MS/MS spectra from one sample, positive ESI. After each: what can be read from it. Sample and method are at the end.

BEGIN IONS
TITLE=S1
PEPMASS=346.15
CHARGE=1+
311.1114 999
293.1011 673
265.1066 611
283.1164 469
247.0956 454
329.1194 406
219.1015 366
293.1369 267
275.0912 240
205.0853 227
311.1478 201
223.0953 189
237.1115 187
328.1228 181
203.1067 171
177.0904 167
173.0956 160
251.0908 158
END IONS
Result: No annotation. Observed at 3.4 min.

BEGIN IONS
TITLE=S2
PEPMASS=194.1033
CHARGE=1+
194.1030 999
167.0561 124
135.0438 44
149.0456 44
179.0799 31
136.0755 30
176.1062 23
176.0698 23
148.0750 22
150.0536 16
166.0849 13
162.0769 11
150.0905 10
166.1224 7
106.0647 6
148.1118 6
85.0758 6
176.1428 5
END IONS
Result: Likely siloxane background ion. Estimated probability 0.95. Observed at 3.3 min.

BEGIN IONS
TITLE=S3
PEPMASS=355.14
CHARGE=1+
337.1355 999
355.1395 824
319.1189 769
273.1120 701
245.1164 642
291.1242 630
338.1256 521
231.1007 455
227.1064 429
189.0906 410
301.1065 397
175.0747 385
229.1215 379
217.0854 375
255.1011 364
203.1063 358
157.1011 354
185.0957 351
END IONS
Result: Low-mass fragments fit 157.1011 C12H13+. Observed at 3.5 min.

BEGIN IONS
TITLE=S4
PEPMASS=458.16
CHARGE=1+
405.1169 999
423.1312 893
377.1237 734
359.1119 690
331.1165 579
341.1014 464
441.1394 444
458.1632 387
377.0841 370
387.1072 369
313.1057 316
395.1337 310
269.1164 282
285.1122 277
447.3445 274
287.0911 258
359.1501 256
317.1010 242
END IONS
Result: Likely metal adduct ion. Estimated probability 0.59. Observed at 2.8 min.

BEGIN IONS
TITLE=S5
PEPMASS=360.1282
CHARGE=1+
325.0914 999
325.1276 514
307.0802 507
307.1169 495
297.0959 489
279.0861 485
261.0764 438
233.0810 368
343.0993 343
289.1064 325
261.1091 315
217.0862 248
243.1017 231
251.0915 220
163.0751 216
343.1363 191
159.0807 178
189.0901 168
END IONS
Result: Unassigned. Observed at 2.2 min.

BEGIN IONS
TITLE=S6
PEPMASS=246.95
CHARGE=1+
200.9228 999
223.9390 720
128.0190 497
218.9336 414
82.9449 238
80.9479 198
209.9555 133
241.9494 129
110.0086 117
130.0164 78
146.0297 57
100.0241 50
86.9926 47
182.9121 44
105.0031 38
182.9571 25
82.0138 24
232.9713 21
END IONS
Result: Likely inorganic or metal-containing ion. Estimated probability 0.80. Observed at 0.7 min.

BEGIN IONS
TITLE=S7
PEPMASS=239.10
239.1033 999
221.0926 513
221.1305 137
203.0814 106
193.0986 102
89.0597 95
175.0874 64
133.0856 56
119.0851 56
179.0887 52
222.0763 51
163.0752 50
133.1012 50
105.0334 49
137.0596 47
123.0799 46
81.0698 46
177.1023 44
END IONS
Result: Low-mass fragments fit 89.0597 C4H9O2+, 81.0698 C6H9+. Commonly read as 89.0597 (polyethylene glycol unit), though other structures fit. Observed at 1.1 min.

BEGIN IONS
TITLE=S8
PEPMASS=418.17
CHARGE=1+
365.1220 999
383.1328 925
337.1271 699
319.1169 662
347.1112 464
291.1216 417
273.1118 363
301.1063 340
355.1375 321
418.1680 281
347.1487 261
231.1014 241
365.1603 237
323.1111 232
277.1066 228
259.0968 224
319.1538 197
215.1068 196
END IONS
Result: No annotation. Observed at 3.8 min.
